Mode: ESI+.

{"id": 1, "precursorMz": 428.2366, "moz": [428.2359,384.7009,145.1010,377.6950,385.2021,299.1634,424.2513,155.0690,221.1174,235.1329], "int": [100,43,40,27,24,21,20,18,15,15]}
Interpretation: Fragments with one fitting formula: 145.1010 C11H13+. RT = 6.9 min

{"id": 2, "precursorMz": 296.2583, "moz": [296.2587,142.0860,221.1904,223.1711,107.0843,187.1455,203.1115,139.0686], "int": [100,15,3,3,3,3,2,1], "ion": ["precursor","C7H12NO2+","C15H25O+ (loss of C3H9NO)","","","","",""]}
Interpretation: Tentative composition C18H34NO2+. A better scan would help confirm this. Confidence 0.76. RT = 7.0 min

{"id": 3, "precursorMz": 377.3259, "moz": [195.1225,133.0859,196.1248,377.3210,177.1115,151.0974,197.1241,107.0699,173.1360,341.2659], "int": [100,22,14,11,5,4,4,3,3,3], "ion": ["C8H19O5+","","","","","","","","",""]}
Interpretation: [M+H]+ of C21H44O5; a weak lead is 2-[2-[2-(2-tridecoxyethoxy)ethoxy]ethoxy]ethanol, CCCCCCCCCCCCCOCCOCCOCCOCCO or something close to it. Class: Organooxygen compounds. Confidence 0.57. RT = 7.2 min.
Candidates for C21H44O5 [M+H]+, with the chance of each: 0.57 2-[2-[2-(2-tridecoxyethoxy)ethoxy]ethoxy]ethanol, CCCCCCCCCCCCCOCCOCCOCCOCCO; 0.43 not listed

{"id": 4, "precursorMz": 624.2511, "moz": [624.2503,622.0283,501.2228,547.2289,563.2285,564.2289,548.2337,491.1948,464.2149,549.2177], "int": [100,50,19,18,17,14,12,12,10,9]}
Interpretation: Precursor loses C2H4O2 to 564.2289, C2H5NO2 to 549.2177. RT = 7.2 min

{"id": 5, "precursorMz": 332.2953, "moz": [332.2950,191.1794,149.1329,135.1171,140.1084,109.0992,184.1686,177.1643,192.1814,208.1691], "int": [100,13,13,10,9,7,7,6,6,5], "ion": ["precursor","C14H23+","C11H17+","C10H15+","","","C11H22NO+","C13H21+","","C13H22NO+"]}
Interpretation: Ion C22H38NO+, likely [M+H]+ of C22H37NO; structure open. Confidence 0.72. RT = 7.5 min.
Candidates for C22H37NO [M+H]+, with the chance of each: 0.21 CC(=O)NCC=C(C)CCC=C(C)CCC=C(C)CCC=C(C)C; 0.79 not listed

{"id": 6, "precursorMz": 724.4622, "moz": [149.0597,724.4599,233.1891,150.0631,105.0350,277.2167,722.4857,234.1924,721.4791,376.3226], "int": [100,65,24,18,17,16,12,11,7,6], "ion": ["C9H9O2+","precursor","C16H25O+","","","C18H29O2+","","","","C24H42NO2+"]}
Interpretation: [M+NH4]+ of C39H62O11; a weak lead is CCCCCCCCc1ccc(OCCOCCOCCOCCOCCOCCOCCOCCOCCOC(=O)c2ccccc2)cc1 or something close to it. Class: Benzene and substituted derivatives. A better scan would help confirm this. Confidence 0.52. RT = 7.9 min.
Candidates for C39H62O11 [M+NH4]+, with the chance of each: 0.39 CCCCCCCCc1ccc(OCCOCCOCCOCCOCCOCCOCCOCCOCCOC(=O)c2ccccc2)cc1; 0.07 CC(C)(C)CC(C)(C)c1ccc(OCCOCCOCCOCCOCCOCCOCCOCCOCCOC(=O)c2ccccc2)cc1 (in silico); 0.54 not listed

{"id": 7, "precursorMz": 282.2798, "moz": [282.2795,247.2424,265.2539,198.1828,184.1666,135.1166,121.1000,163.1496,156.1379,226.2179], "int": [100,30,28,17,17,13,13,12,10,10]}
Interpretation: Probably FA 18:1 amide, C18H35NO, as [M+H]+. RT = 7.9 min

{"id": 8, "precursorMz": 680.4371, "moz": [149.0594,680.4374,150.0631,105.0333,233.1899,121.0664,209.1134,381.2619,135.1162,663.4039], "int": [100,77,10,9,9,4,3,3,3,2], "ion": ["C9H9O2+","precursor","","C7H5O+","C16H25O+","","","","",""]}
Interpretation: [M+NH4]+ of C37H58O10; best candidate, uncertain: CCCCCCCCc1ccc(OCCOCCOCCOCCOCCOCCOCCOCCOC(=O)c2ccccc2)cc1. Confidence 0.67. RT = 7.9 min.
Candidates for C37H58O10 [M+NH4]+, with the chance of each: 0.67 CCCCCCCCc1ccc(OCCOCCOCCOCCOCCOCCOCCOCCOC(=O)c2ccccc2)cc1; 0.33 not listed

{"id": 9, "precursorMz": 636.4128, "moz": [149.0602,636.4118,105.0333,150.0629,233.1911,277.2155,193.0827,151.0677], "int": [100,66,13,10,8,3,2,2], "ion": ["C9H9O2+","precursor","C7H5O+","","C16H25O+","","",""]}
Interpretation: Ion C35H58NO9+, likely [M+NH4]+ of C35H54O9; structure open. Class: Benzene and substituted derivatives. Confidence 0.89. RT = 8.0 min.
Candidates for C35H54O9 [M+NH4]+, with the chance of each: 0.17 CC(C)(C)CC(C)(C)c1ccc(OCCOCCOCCOCCOCCOCCOCCOC(=O)c2ccccc2)cc1 (in silico); 0.04 CCCCCCCCc1ccc(OCCOCCOCCOCCOCCOCCOCCOC(=O)c2ccccc2)cc1; 0.79 not listed

{"id": 10, "precursorMz": 484.3273, "moz": [242.1020,146.0801,256.1174,243.1067,197.2259,128.0691,212.1329,224.0905,152.0682,198.2322], "int": [100,26,15,12,12,11,8,7,7,6], "ion": ["C11H16NO5+","C6H12NO3+","C12H18NO5+","","C14H29+","","","C11H14NO4+","",""]}
Interpretation: Tentative composition C26H46NO7+. Confidence 0.65. RT = 8.1 min

{"id": 11, "precursorMz": 578.3706, "moz": [578.3699,149.0600,455.2272,179.1068,215.1289,495.2923,309.1686,241.1431,415.2256,341.2687], "int": [100,20,15,14,13,12,12,11,10,10], "ion": ["precursor","C9H9O2+","","C11H15O2+","C11H19O4+","C27H43O8+ (loss of C5H9N)","C17H25O5+","C13H21O4+","","C20H37O4+"]}
Interpretation: Tentative composition C32H52NO8+. This ion alone may not settle the call. Confidence 0.63. RT = 8.2 min

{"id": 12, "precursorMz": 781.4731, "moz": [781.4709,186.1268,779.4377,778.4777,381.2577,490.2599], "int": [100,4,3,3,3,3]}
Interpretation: Tentative composition C40H70NaO13+. This ion alone may not settle the call. RT = 8.5 min

{"id": 13, "precursorMz": 776.5140, "moz": [129.0539,776.5164,687.4348,313.2702,760.4871,183.1022,415.2312,416.2378,341.2611,742.4702], "int": [100,94,68,67,62,60,60,60,53,53], "ion": ["C6H9O3+","precursor","","","C39H70NO13+ (loss of CH4)","C10H15O3+","C21H35O8+","C31H30N+","","C39H68NO12+ (loss of CH6O)"]}
Interpretation: Tentative composition C40H74NO13+. A better scan would help confirm this. Confidence 0.79. RT = 8.7 min

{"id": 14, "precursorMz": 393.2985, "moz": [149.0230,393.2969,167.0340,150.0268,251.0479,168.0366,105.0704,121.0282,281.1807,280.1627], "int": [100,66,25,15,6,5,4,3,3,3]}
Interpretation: Ion C22H42NaO4+, likely [M+Na]+ of C22H42O4; structure open. RT = 9.9 min

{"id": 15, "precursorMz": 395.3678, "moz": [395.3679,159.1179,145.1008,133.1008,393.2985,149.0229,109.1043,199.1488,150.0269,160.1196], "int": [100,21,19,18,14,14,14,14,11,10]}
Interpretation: Tentative composition C29H47+. A better scan would help confirm this. RT = 10.0 min

{"id": 16, "precursorMz": 635.4506, "moz": [635.4506,509.3102,633.4278,509.0348,295.1844,510.3192,341.2665,129.0569], "int": [100,9,4,2,2,2,1,1], "ion": ["precursor","C26H46NaO8+","","","","","",""]}
Interpretation: Ion C35H64NaO8+, likely [M+Na]+ of C35H64O8; structure open. A better scan would help confirm this. Confidence 0.82. RT = 10.9 min

{"id": 17, "precursorMz": 394.3473, "moz": [394.3474,134.0966,322.2515,323.2596,331.1749], "int": [100,22,6,5,3], "ion": ["precursor","C9H12N+","C23H32N+ (loss of C5H12)","C23H33N+•",""]}
Interpretation: [M+H]+ of C28H43N; a weak lead is DODPA, CC(C)(C)CC(C)(C)c1ccc(Nc2ccc(C(C)(C)CC(C)(C)C)cc2)cc1 or something close to it. Class: Benzene and substituted derivatives. Confidence 0.59. RT = 11.0 min.
Candidates for C28H43N [M+H]+, with the chance of each: 0.47 DODPA, CC(C)(C)CC(C)(C)c1ccc(Nc2ccc(C(C)(C)CC(C)(C)C)cc2)cc1; 0.16 CCCCCC(C)(C)c1ccc(Nc2ccc(C(C)(C)CCCCC)cc2)cc1; 0.07 CCC(C)(C)C(C)(C)c1ccc(Nc2ccc(C(C)(C)C(C)(C)CC)cc2)cc1; 0.03 CC(C)CCC(C)(C)c1ccc(Nc2ccc(C(C)(C)CC(C)(C)C)cc2)cc1; 0.27 not listed

{"id": 18, "precursorMz": 635.4492, "moz": [635.4493,509.3095,633.4250,295.1854,341.2672,510.3104,111.0452], "int": [100,7,2,2,1,1,1], "ion": ["precursor","C26H46NaO8+","","","","",""]}
Interpretation: Ion C35H64NaO8+, likely [M+Na]+ of C35H64O8; structure open. Class: Fatty Acyls. A better scan would help confirm this. Confidence 0.91. RT = 11.6 min

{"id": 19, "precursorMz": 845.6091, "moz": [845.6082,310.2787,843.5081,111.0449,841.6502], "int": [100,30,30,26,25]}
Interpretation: Tentative composition C48H86NaO10+. This ion alone may not settle the call. RT = 12.2 min

{"id": 20, "precursorMz": 845.6091, "moz": [845.6117,843.5107,309.2773,310.2849,226.9549,129.0532], "int": [100,15,13,13,11,10], "ion": ["precursor","","","","","C4H10NaO3+"]}
Interpretation: Tentative composition C48H86NaO10+. This ion alone may not settle the call. Confidence 0.71. RT = 12.2 min

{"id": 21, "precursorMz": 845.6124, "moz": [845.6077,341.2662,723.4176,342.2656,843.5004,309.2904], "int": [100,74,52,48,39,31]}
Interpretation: Tentative composition C48H86NaO10+. This ion alone may not settle the call. RT = 12.3 min

{"id": 22, "precursorMz": 254.1003, "moz": [172.0969,254.1004,173.1000,194.0768,172.0087,186.1144,87.0407], "int": [100,22,19,10,3,3,3], "ion": ["C8H14NO3+ (loss of C2H3NaO2)","precursor","","","","",""]}
Interpretation: Tentative composition C10H17NNaO5+. Class: Carboxylic acids and derivatives. A better scan would help confirm this. Confidence 0.73. RT = 12.4 min.
Candidates for C10H17NO5 [M+Na]+, with the chance of each: 0.25 2-[acetyl(2-acetyloxyethyl)amino]ethyl acetate, CC(=O)OCCN(CCOC(C)=O)C(C)=O; 0.05 CC(=O)OC1CN2CCC(O)C2C(O)C1O; 0.03 (2-acetamido-3-acetyloxy-2-methylpropyl) acetate, CC(=O)NC(C)(COC(C)=O)COC(C)=O; 0.67 not listed

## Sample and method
Organism: Cyanobacteria
Acquired on: maXis
Data set: Cyanobacteria Plate 32 33 34
